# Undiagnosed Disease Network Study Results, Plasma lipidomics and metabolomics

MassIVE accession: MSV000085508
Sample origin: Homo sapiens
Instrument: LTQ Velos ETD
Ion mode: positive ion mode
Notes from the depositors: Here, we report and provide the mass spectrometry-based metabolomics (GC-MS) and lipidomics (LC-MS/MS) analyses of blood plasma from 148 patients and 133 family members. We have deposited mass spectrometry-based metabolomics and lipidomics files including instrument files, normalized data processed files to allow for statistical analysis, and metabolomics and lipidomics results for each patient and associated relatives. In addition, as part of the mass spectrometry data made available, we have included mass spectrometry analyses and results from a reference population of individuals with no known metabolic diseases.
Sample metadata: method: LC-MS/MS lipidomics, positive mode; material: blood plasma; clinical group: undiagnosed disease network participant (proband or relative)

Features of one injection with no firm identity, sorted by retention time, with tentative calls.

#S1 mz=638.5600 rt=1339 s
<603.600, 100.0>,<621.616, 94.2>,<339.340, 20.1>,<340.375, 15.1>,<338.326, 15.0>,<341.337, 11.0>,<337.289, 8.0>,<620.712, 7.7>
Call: Best ion formula, uncertain: C39H74NO5+. What was isolated is the M+2 isotope of that ion.

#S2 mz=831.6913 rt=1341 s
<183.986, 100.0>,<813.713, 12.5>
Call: Best ion formula, uncertain: C47H96N2O7P+. A better scan would help confirm this.

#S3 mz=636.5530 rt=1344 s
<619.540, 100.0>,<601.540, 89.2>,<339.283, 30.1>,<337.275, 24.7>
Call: Best ion formula, uncertain: C39H74NO5+. Much of the strong signal is not assigned to this ion.

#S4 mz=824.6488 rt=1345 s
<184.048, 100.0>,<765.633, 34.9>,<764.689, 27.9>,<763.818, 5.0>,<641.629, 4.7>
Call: Composition C48H91NO7P+; not identified further. A better scan would help confirm this.

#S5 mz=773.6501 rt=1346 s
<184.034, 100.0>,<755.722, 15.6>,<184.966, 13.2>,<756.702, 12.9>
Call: Best ion formula, uncertain: C44H90N2O6P+. A better scan would help confirm this. Much of the strong signal is not assigned to this ion.

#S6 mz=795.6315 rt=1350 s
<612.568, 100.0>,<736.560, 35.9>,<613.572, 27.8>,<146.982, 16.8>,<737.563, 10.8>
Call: Ion C44H89N2NaO6P+, likely [M+Na]+ of C44H89N2O6P; structure open. Likely class: Sphingolipids. Estimated probability 0.78.
Assigned peaks: m/z 736.560 C41H80NNaO6P+ (loss of C3H9N); m/z 146.982 C2H5NaO4P+

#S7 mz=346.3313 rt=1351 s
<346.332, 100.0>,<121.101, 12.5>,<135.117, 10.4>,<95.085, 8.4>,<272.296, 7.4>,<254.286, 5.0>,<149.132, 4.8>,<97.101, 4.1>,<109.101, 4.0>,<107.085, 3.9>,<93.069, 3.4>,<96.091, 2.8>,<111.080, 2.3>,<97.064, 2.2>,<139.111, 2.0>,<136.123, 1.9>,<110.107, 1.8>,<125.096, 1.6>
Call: Low-mass fragments fit 139.111 C9H15O+, 135.117 C10H15+, 125.096 C8H13O+, 121.101 C9H13+, 111.080 C7H11O+, 109.101 C8H13+, 107.085 C8H11+, 97.101 C7H13+, 97.064 C6H9O+, 95.085 C7H11+, 93.069 C7H9+.

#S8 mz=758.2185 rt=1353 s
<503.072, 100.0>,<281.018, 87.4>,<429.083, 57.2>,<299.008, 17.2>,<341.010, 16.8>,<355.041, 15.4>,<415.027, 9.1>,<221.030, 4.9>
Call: Reads as siloxane background ion. A better scan would help confirm this. Estimated probability 0.93.

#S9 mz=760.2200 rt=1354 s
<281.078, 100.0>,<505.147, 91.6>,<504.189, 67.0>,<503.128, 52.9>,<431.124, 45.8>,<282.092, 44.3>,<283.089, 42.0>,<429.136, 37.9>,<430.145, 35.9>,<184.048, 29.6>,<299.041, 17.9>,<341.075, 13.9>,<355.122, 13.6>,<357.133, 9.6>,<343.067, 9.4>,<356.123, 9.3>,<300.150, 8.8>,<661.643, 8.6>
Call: Reads as siloxane background ion. A better scan would help confirm this. Estimated probability 0.93.

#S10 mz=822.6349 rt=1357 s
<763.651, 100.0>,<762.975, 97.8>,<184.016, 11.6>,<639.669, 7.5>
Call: Best ion formula, uncertain: C48H89NO7P+. A better scan would help confirm this.

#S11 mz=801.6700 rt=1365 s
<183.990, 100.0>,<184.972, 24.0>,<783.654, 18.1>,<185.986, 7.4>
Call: Best ion formula, uncertain: C46H92N2O6P+. What was isolated is the M+2 isotope of that ion.

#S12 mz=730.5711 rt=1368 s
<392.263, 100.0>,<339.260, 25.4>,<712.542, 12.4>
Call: Composition C41H81NO7P+; not identified further. A better scan would help confirm this.

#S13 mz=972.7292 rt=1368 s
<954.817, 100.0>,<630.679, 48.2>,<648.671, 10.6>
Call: Composition C54H102NO13+; not identified further. A better scan would help confirm this. Much of the strong signal is not assigned to this ion.

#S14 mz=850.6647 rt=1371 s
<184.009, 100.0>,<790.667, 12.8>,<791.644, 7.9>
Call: Best ion formula, uncertain: C50H93NO7P+. A better scan would help confirm this.

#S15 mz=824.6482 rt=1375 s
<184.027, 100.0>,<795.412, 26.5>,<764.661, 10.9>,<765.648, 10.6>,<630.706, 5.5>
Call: Ion C48H91NO7P+, likely [M+H-H2O]+ of C48H92NO8P; structure open. A better scan would help confirm this. Estimated probability 0.73.
Assigned peaks: m/z 765.648 C47H90O5P+ (loss of CHNO2); m/z 184.027 C8H9O3P+•

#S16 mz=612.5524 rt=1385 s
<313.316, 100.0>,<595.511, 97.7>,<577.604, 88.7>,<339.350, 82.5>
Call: Composition C37H74NO5+; not identified further. A better scan would help confirm this. Much of the strong signal is not assigned to this ion.

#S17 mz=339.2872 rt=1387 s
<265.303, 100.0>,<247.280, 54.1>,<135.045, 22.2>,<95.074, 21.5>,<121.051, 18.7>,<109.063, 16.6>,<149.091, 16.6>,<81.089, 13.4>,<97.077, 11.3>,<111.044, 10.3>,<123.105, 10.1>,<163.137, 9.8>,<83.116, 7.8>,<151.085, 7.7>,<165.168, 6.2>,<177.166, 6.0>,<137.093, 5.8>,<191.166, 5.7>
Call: Composition C21H39O3+; not identified further. A better scan would help confirm this. Much of the strong signal is not assigned to this ion.

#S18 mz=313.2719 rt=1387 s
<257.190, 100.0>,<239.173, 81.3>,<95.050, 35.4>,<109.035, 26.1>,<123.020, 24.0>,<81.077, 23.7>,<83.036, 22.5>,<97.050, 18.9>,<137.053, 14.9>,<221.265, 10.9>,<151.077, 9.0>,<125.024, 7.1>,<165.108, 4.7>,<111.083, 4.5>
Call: Best ion formula, uncertain: C19H37O3+. A better scan would help confirm this. Much of the strong signal is not assigned to this ion.

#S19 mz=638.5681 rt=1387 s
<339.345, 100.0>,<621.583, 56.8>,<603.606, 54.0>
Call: Reads as inorganic or metal-containing ion. Estimated probability 0.80.

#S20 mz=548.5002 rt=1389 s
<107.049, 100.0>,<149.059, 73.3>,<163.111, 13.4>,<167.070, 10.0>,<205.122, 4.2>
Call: [M+NH4]+ of C35H62O3; probably Irganox 1076, CCCCCCCCCCCCCCCCCCOC(=O)CCc1cc(C(C)(C)C)c(O)c(C(C)(C)C)c1 or a near isomer. Likely class: Fatty Acyls. Estimated probability 0.82.
Possible structures for C35H62O3 [M+NH4]+ (probability): Irganox 1076, CCCCCCCCCCCCCCCCCCOC(=O)CCc1cc(C(C)(C)C)c(O)c(C(C)(C)C)c1 82%; other 18%
Assigned peaks: m/z 205.122 C13H17O2+; m/z 167.070 C9H11O3+; m/z 163.111 C11H15O+; m/z 149.059 C9H9O2+; m/z 107.049 C7H7O+

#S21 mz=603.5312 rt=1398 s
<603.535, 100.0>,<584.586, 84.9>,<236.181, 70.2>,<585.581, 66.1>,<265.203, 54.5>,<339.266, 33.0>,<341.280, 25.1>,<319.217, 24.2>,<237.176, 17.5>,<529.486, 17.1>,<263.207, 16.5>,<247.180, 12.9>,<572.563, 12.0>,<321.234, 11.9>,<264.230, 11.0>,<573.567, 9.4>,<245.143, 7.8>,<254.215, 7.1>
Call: Composition C39H71O4+; not identified further. A better scan would help confirm this. Much of the strong signal is not assigned to this ion.

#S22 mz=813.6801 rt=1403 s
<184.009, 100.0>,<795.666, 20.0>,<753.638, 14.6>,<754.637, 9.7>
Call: Best ion formula, uncertain: C47H94N2O6P+. A better scan would help confirm this.

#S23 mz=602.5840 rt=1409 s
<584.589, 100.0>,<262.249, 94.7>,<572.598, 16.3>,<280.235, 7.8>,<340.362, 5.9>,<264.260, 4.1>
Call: Best ion formula, uncertain: C40H76NO2+. Much of the strong signal is not assigned to this ion.

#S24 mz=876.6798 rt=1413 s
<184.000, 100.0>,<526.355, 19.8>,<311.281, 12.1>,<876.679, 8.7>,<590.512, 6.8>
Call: Tentatively the lipid PC O-44:6 (C52H94NO7P, [M+H]+). A better scan would help confirm this. Estimated probability 0.69.
Assigned peaks: m/z 876.679 precursor; m/z 590.512 C37H68NO4+; m/z 184.000 C3H7NO6P+

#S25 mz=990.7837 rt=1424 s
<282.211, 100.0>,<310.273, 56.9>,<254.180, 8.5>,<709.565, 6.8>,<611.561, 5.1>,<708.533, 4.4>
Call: Best ion formula, uncertain: C59H109NO8P+. A better scan would help confirm this.
